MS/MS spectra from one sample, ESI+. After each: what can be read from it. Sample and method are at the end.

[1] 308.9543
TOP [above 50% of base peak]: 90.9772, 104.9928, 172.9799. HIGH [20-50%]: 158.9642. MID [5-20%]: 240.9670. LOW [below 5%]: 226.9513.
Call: Reads as inorganic or metal-containing ion. Confidence 0.80. RT = 0.9 min

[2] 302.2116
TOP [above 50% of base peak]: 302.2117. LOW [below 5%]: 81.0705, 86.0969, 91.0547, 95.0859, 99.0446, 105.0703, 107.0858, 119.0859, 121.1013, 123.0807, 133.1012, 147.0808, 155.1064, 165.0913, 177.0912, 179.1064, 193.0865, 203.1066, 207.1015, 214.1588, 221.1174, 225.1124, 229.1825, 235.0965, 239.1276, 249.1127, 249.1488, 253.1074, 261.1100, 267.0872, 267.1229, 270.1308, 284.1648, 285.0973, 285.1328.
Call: Fragments with one fitting formula: 99.0446 C5H7O2+, 86.0969 C5H12N+, 81.0705 C6H9+. RT = 1.0 min

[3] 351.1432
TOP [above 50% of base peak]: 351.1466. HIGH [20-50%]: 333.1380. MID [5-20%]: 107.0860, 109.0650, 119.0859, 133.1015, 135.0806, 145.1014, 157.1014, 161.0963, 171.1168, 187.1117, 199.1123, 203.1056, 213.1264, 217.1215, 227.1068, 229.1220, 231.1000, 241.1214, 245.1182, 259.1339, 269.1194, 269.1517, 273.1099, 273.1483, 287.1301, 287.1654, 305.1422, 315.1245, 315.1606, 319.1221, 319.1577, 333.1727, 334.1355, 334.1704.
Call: Best ion formula, uncertain: C18H23O7+. A better scan would help confirm this. RT = 1.0 min

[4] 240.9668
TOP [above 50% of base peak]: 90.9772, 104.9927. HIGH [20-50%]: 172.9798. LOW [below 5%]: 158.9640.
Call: Reads as salt cluster ion (C4H5O6Na4+). Confidence 0.97. RT = 0.9 min

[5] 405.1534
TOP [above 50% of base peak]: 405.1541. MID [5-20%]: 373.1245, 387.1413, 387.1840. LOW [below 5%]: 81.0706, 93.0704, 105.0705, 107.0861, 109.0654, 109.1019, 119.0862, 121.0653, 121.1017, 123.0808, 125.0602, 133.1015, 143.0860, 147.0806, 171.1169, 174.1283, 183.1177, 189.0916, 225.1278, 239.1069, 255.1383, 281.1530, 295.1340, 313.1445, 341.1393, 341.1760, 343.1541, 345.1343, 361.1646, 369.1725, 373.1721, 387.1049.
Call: Neutral losses: CO2 to 361.1646, C2H4O2 to 345.1343, CH2O2 + H2O to 341.1393. Best ion formula, uncertain: C19H26NaO8+. A better scan would help confirm this. Confidence 0.73. RT = 1.0 min

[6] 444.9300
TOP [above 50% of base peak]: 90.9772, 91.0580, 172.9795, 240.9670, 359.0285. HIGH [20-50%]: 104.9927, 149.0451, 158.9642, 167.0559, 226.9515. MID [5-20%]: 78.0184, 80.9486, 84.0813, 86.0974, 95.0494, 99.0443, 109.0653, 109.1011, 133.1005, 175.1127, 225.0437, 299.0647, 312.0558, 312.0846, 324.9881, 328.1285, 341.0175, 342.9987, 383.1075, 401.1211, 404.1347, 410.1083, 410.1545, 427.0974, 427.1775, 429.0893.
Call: Fragments with one fitting formula: 149.0451 C5H9O5+, 109.1011 C8H13+, 109.0653 C7H9O+. RT = 0.9 min

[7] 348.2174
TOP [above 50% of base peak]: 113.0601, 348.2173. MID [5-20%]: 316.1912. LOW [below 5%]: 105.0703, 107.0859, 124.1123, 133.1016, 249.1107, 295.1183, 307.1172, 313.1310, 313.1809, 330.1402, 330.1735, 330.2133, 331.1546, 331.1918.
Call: Neutral losses: CH4O to 316.1912. Best ion formula, uncertain: C20H30NO4+. Confidence 0.70. RT = 1.0 min

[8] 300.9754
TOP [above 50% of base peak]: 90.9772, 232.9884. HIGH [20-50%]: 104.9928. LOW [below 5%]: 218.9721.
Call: Reads as inorganic or metal-containing ion. Confidence 0.80. RT = 0.9 min

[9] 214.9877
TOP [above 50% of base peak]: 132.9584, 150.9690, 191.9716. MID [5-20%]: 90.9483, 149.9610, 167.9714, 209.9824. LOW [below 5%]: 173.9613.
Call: Reads as inorganic or metal-containing ion. Confidence 0.80. RT = 0.2 min

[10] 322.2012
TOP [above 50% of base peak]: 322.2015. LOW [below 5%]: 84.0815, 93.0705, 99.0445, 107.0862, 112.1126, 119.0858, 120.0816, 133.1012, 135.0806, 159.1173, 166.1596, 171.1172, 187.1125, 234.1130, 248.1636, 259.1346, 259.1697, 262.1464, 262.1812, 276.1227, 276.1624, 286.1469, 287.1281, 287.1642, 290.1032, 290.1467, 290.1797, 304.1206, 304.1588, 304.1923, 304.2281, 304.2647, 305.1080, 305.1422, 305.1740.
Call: Neutral losses: H2O to 304.1923, H2O + NH3 to 287.1642, C2H4O2 to 262.1812. Best ion formula, uncertain: C18H28NO4+. Confidence 0.88. RT = 1.0 min

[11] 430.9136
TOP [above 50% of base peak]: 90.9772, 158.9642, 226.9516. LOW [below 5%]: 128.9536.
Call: Reads as salt cluster ion (C6H6O12Na7+). Confidence 0.84. RT = 0.9 min

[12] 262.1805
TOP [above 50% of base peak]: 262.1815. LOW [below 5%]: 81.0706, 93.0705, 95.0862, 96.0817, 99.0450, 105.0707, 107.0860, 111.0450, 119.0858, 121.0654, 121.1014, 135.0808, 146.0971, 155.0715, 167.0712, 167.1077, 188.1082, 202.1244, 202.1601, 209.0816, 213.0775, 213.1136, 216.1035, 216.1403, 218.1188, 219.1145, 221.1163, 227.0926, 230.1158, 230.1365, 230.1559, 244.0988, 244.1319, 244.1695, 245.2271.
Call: Neutral losses: CH4O to 230.1559, C2H6O to 216.1403, C2H4O2 to 202.1601. Best ion formula, uncertain: C16H24NO2+. Confidence 0.76. RT = 0.9 min

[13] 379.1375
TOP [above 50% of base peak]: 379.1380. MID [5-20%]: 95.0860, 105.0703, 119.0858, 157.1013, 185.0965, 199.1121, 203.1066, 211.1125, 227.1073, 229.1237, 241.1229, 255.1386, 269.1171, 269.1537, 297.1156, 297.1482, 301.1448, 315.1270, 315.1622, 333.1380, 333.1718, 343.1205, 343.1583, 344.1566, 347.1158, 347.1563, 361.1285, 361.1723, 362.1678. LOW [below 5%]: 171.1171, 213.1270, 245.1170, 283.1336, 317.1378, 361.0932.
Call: Neutral losses: H2O to 361.1285, C6H8O6 to 203.1066. Best ion formula, uncertain: C17H24NaO8+. A better scan would help confirm this. RT = 0.9 min

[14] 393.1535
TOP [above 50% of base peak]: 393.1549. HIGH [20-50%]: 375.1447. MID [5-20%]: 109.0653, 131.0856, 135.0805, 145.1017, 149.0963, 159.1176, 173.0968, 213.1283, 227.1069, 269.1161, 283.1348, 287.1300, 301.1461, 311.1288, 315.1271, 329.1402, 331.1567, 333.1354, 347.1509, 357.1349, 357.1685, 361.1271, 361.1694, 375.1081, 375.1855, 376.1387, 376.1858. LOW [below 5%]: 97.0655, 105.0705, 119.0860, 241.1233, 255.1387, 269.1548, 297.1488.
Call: Neutral losses: H2O to 375.1447. Fragments with one fitting formula: 135.0805 C9H11O+, 131.0856 C10H11+, 109.0653 C7H9O+. RT = 1.0 min

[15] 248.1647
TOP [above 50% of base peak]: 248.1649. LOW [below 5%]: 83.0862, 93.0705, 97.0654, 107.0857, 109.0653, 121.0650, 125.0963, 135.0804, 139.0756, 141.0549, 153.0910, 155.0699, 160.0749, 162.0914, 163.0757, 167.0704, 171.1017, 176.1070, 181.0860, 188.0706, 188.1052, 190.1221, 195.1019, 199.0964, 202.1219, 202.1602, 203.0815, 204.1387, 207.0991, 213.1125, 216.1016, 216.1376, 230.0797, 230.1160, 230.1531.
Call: Neutral losses: CH2O2 to 202.1602. Ion formula C15H22NO2+; adduct and structure open. RT = 1.0 min

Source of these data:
Source given for the study: environmental samples
Mass spectrometer: Q Exactive
Preparation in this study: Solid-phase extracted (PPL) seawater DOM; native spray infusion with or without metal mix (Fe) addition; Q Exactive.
Material: surface seawater DOM (PPL extract)
Treatment: no metal added
Setting: California Current Ecosystem surface seawater
Method: native electrospray, Q Exactive
Data set: CCE 2017 Functional Metabolomics II (Native Spray - Metal Addition)
Accession: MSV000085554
